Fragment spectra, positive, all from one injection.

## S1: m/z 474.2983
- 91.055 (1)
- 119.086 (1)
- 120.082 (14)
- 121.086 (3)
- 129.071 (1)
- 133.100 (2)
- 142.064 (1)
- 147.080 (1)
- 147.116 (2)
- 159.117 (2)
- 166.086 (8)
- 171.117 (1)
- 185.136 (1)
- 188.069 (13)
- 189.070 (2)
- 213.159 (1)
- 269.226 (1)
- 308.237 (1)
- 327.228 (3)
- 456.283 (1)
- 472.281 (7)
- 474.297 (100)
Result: A weak lead: FA 20:4 amide of phenylalanine, C29H41NO3, [M+Na]+. Retention 485 s.
Peaks: 474.297 precursor | 308.237 C22H30N+ | 188.069 C9H11NNaO2+ | 171.117 C13H15+ | 159.117 C12H15+ | 147.116 C11H15+ | 147.080 C10H11O+ | 142.064 C8H9NNa+ | 120.082 C8H10N+ | 119.086 C9H11+ | 91.055 C7H7+

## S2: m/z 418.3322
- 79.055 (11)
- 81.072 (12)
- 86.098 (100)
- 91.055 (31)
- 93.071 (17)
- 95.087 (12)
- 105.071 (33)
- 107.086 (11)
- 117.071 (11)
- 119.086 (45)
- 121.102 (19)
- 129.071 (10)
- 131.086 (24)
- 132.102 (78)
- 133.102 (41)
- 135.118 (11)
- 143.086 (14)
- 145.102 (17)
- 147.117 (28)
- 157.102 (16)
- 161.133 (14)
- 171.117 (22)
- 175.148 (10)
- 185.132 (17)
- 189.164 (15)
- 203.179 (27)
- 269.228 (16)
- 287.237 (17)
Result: Likely formula C26H43NO3 ([M+H]+, ion C26H44NO3+). Retention 486 s.
Peaks: 287.237 C20H31O+ | 269.228 C20H29+ | 189.164 C14H21+ | 185.132 C14H17+ | 175.148 C13H19+ | 171.117 C13H15+ | 161.133 C12H17+ | 157.102 C12H13+ | 147.117 C11H15+ | 145.102 C11H13+ | 143.086 C11H11+ | 135.118 C10H15+ | 133.102 C10H13+ | 132.102 C6H14NO2+ | 131.086 C10H11+ | 129.071 C10H9+ | 121.102 C9H13+ | 119.086 C9H11+ | 117.071 C9H9+ | 107.086 C8H11+ | 105.071 C8H9+ | 95.087 C7H11+ | 93.071 C7H9+ | 91.055 C7H7+ | 79.055 C6H7+

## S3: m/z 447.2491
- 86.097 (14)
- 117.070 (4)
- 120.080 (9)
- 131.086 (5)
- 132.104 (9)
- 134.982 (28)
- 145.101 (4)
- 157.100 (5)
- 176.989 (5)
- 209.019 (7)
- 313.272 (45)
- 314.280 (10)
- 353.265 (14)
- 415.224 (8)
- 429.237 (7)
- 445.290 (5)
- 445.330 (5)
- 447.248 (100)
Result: Precursor loses CH4O to 415.224. Small ions: 145.101 C11H13+, 120.080 C8H10N+, 117.070 C9H9+. Possible markers: 120.080 (phenylalanine immonium). No formula scored well. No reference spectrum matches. Retention 495 s.

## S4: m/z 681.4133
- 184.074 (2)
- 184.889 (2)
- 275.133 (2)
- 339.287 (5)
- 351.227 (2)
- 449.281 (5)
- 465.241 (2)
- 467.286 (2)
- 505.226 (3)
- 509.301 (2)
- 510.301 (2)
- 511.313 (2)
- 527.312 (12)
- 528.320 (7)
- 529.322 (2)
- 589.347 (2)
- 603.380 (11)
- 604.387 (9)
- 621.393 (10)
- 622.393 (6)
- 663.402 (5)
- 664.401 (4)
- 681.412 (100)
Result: The ion is C42H58NaO6+. Retention 508 s.

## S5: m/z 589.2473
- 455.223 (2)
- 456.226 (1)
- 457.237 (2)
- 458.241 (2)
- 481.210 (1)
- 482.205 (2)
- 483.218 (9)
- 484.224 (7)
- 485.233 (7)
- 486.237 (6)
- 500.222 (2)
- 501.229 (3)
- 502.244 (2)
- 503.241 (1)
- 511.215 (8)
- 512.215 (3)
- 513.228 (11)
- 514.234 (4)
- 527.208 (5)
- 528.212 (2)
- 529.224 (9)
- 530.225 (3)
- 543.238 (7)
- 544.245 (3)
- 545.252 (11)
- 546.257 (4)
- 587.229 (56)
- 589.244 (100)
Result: Best ion formula, uncertain: C35H33N4O5+. Retention 520 s.

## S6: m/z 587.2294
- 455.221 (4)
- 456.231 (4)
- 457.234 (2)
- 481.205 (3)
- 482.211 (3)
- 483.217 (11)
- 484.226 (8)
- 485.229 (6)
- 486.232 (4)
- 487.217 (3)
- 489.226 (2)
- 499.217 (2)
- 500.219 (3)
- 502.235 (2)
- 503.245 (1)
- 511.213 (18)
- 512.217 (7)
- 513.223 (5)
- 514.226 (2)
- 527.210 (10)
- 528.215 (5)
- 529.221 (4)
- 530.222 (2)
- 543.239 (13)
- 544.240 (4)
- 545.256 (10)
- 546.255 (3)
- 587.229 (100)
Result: Precursor loses CO2 to 543.239, C2H4O2 to 527.210. No formula scored well. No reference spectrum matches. Retention 524 s.

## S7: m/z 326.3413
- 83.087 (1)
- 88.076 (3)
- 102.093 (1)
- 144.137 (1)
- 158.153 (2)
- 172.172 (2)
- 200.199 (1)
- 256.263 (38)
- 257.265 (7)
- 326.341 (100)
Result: [M+H]+ of C21H43NO; probably amylamine-C16:0, CCCCCCCCCCCCCCCC(=O)NCCCCC or a near isomer. A better scan would help confirm this. Retention 548 s.
Peaks: 326.341 precursor | 256.263 C16H34NO+ | 158.153 C9H20NO+ | 88.076 C4H10NO+
Structure candidates for C21H43NO [M+H]+, most likely first: 19% amylamine-C16:0, CCCCCCCCCCCCCCCC(=O)NCCCCC | 3% N-pentan-3-ylhexadecanamide, CCCCCCCCCCCCCCCC(=O)NC(CC)CC | 78% not listed

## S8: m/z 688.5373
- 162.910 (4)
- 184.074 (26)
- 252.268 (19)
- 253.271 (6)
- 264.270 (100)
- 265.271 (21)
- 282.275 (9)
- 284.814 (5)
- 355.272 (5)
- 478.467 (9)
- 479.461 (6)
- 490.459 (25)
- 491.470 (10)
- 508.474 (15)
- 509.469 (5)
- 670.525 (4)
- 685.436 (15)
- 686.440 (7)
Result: A weak lead: HexCer 32:1;O3, C38H73NO9, [M+H]+. A better scan would help confirm this. Retention 550 s.
Peaks: 670.525 C38H72NO8+ | 508.474 C32H62NO3+ | 479.461 C35H59+ | 264.270 C18H34N+

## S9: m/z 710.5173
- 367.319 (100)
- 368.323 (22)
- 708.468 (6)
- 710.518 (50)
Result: A weak lead: HexCer 32:1;O3, C38H73NO9, [M+Na]+. Another ion of the same compound would help confirm this. Retention 550 s.
Peaks: 710.518 precursor | 367.319 C21H44NaO3+

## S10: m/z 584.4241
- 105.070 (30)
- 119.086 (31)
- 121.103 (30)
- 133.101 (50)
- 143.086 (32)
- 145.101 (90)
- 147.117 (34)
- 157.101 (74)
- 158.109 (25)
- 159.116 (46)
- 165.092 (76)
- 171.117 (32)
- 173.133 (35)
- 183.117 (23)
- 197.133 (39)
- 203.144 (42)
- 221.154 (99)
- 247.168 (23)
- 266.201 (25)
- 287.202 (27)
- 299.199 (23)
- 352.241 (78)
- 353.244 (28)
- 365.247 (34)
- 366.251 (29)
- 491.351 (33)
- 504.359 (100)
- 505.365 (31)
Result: Small ions: 173.133 C13H17+, 171.117 C13H15+, 165.092 C10H13O2+, 157.101 C12H13+, 147.117 C11H15+, 145.101 C11H13+, 143.086 C11H11+, 133.101 C10H13+, 119.086 C9H11+, 105.070 C8H9+. No formula scored well. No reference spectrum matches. Retention 559 s.

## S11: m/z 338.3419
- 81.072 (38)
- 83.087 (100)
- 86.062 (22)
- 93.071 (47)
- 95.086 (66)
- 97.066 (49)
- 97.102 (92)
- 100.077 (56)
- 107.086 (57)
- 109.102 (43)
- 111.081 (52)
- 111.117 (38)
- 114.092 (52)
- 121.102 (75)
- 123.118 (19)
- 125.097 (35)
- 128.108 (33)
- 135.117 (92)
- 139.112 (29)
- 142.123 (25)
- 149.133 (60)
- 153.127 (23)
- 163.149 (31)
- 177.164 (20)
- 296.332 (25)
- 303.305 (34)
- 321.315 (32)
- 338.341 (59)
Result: The ion is C22H44NO+. Class: Fatty Acyls. Retention 572 s.
Peaks: 338.341 precursor | 321.315 C22H41O+ | 303.305 C22H39+ | 296.332 C20H42N+ | 177.164 C13H21+ | 163.149 C12H19+ | 153.127 C10H17O+ | 149.133 C11H17+ | 142.123 C8H16NO+ | 139.112 C9H15O+ | 135.117 C10H15+ | 128.108 C7H14NO+ | 125.097 C8H13O+ | 123.118 C9H15+ | 121.102 C9H13+ | 114.092 C6H12NO+ | 111.117 C8H15+ | 111.081 C7H11O+ | 109.102 C8H13+ | 107.086 C8H11+ | 100.077 C5H10NO+ | 97.102 C7H13+ | 95.086 C7H11+

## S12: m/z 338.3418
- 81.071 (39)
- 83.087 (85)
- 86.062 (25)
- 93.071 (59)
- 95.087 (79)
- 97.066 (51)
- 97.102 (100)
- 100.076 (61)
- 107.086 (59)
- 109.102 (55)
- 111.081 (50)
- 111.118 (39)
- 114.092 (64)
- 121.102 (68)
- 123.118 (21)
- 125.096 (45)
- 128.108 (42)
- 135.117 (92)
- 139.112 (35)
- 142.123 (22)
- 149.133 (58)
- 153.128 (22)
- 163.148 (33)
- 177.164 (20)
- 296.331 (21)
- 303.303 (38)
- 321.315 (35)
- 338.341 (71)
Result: Likely formula C22H43NO ([M+H]+, ion C22H44NO+). Class: Fatty Acyls. Retention 574 s.
Peaks: 338.341 precursor | 321.315 C22H41O+ | 296.331 C20H42N+ | 177.164 C13H21+ | 163.148 C12H19+ | 153.128 C10H17O+ | 149.133 C11H17+ | 142.123 C8H16NO+ | 139.112 C9H15O+ | 135.117 C10H15+ | 128.108 C7H14NO+ | 125.096 C8H13O+ | 123.118 C9H15+ | 121.102 C9H13+ | 114.092 C6H12NO+ | 111.118 C8H15+ | 111.081 C7H11O+ | 109.102 C8H13+ | 107.086 C8H11+ | 100.076 C5H10NO+ | 97.102 C7H13+ | 97.066 C6H9O+ | 93.071 C7H9+ | 81.071 C6H9+

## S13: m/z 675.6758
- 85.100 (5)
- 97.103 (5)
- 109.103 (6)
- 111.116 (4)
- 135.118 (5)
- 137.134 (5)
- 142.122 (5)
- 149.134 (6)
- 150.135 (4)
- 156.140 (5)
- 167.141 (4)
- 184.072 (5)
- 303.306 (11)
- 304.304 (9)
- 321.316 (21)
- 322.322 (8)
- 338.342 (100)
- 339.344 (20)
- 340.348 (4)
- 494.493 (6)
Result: A weak lead: FA 22:1 amide, C22H43NO, [2M+H]+. Another ion of the same compound would help confirm this. Retention 574 s.
Peaks: 494.493 C32H64NO2+ | 338.342 C22H44NO+ | 321.316 C22H41O+ | 303.306 C22H39+ | 156.140 C9H18NO+ | 137.134 C10H17+ | 135.118 C10H15+

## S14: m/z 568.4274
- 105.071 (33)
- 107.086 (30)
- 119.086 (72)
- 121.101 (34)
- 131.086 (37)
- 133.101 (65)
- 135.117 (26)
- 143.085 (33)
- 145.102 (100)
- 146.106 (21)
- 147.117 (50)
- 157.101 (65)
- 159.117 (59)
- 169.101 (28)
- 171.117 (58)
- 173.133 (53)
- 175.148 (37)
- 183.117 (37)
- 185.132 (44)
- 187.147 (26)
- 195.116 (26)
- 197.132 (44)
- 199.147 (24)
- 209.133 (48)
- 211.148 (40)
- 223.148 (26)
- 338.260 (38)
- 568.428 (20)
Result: Small ions: 173.133 C13H17+, 171.117 C13H15+, 159.117 C12H15+, 157.101 C12H13+, 147.117 C11H15+, 145.102 C11H13+, 143.085 C11H11+, 135.117 C10H15+, 133.101 C10H13+, 131.086 C10H11+, 121.101 C9H13+, 119.086 C9H11+, 107.086 C8H11+. No formula scored well. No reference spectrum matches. Retention 577 s.

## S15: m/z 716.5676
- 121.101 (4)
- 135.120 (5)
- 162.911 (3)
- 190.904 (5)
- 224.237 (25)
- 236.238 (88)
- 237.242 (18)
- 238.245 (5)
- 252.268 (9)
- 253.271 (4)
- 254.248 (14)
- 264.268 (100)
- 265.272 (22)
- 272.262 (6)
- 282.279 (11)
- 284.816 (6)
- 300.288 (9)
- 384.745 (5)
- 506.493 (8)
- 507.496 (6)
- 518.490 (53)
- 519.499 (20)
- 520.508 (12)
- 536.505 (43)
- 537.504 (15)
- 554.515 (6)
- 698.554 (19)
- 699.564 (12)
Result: Likely formula C40H77NO9 ([M+H]+, ion C40H78NO9+). Retention 585 s.
Peaks: 554.515 C34H68NO4+ | 537.504 C38H65O+ | 536.505 C34H66NO3+ | 506.493 C33H64NO2+ | 282.279 C18H36NO+ | 264.268 C18H34N+ | 254.248 C16H32NO+ | 236.238 C16H30N+ | 224.237 C15H30N+

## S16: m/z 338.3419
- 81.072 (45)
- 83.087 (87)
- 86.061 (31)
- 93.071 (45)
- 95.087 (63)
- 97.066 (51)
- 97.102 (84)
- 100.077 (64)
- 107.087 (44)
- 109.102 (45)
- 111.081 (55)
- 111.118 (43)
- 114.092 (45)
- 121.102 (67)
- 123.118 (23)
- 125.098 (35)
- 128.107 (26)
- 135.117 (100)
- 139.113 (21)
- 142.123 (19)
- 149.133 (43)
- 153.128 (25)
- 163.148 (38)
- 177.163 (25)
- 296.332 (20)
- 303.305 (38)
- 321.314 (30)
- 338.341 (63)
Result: Likely formula C22H43NO ([M+H]+, ion C22H44NO+). Retention 606 s.
Peaks: 338.341 precursor | 303.305 C22H39+ | 296.332 C20H42N+ | 163.148 C12H19+ | 153.128 C10H17O+ | 149.133 C11H17+ | 142.123 C8H16NO+ | 139.113 C9H15O+ | 135.117 C10H15+ | 128.107 C7H14NO+ | 123.118 C9H15+ | 121.102 C9H13+ | 114.092 C6H12NO+ | 111.118 C8H15+ | 111.081 C7H11O+ | 109.102 C8H13+ | 107.087 C8H11+ | 100.077 C5H10NO+ | 97.066 C6H9O+ | 95.087 C7H11+ | 93.071 C7H9+ | 86.061 C4H8NO+

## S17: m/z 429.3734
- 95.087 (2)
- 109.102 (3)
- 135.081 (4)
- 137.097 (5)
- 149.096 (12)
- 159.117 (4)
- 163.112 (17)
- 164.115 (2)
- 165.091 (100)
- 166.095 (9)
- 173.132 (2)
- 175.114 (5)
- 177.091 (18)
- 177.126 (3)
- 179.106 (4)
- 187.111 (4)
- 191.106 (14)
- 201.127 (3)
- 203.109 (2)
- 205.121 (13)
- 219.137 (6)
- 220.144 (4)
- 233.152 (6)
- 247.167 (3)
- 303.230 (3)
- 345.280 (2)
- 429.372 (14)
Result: Likely formula C29H48O2 ([M+H]+, ion C29H49O2+). Retention 610 s.
Peaks: 429.372 precursor | 191.106 C12H15O2+ | 177.091 C11H13O2+ | 165.091 C10H13O2+ | 163.112 C11H15O+ | 159.117 C12H15+ | 149.096 C10H13O+ | 137.097 C9H13O+ | 135.081 C9H11O+
Structure candidates for C29H48O2 [M+H]+, most likely first: 30% C=C(C)CCCC(C)CCCC(C)CCCC1(C)CCc2c(C)c(O)c(C)c(C)c2O1 | 3% C=C(C)C(CCC(C)CCCC(C)C)CCC1(C)CCc2c(C)c(O)c(C)c(C)c2O1 | 67% not listed

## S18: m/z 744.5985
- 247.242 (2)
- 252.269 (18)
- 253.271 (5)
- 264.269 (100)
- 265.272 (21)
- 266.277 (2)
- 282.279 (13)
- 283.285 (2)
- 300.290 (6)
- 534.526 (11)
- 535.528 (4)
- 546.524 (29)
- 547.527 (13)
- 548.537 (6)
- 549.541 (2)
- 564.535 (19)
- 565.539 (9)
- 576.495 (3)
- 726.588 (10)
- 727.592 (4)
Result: A weak lead: HexCer 36:1;O3, C42H81NO9, [M+H]+. Retention 622 s.
Peaks: 726.588 C42H80NO8+ | 564.535 C36H70NO3+ | 546.524 C36H68NO2+ | 534.526 C35H68NO2+ | 300.290 C18H38NO2+ | 282.279 C18H36NO+ | 264.269 C18H34N+ | 252.269 C17H34N+

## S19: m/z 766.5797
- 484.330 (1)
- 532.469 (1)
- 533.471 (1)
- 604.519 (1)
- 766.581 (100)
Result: A weak lead: HexCer 36:1;O3, C42H81NO9, [M+Na]+. Retention 622 s.
Peaks: 766.581 precursor | 532.469 C32H63NNaO3+

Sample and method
Organism: Kyphosus sandwicensis
MS platform: maXis
Study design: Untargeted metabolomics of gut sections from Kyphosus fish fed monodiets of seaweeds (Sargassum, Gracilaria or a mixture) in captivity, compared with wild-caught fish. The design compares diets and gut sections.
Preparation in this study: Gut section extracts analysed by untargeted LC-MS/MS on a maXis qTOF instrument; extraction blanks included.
Sample: setting: farmed; material: gut (foregut or midgut); treatment: mixed Sargassum and Gracilaria diet
Data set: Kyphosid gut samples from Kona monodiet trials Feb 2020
